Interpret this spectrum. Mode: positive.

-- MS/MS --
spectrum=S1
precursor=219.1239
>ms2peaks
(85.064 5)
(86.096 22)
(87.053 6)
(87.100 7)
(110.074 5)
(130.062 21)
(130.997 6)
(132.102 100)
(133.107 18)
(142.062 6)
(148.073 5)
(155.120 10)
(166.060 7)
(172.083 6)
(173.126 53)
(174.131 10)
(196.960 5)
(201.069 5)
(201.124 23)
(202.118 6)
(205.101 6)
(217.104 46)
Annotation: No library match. Formula: undetermined. Small ions: 86.096 C5H12N+. Often a marker: 86.096 (leucine or isoleucine immonium); isomers are possible. RT = 0.9 min

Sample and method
Organism or sample type: Homo sapiens
Acquired on: maXis impact HD
Sample: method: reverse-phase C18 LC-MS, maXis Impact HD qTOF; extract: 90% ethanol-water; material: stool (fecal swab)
Project: American Gut Phase 1 - Metabolomics
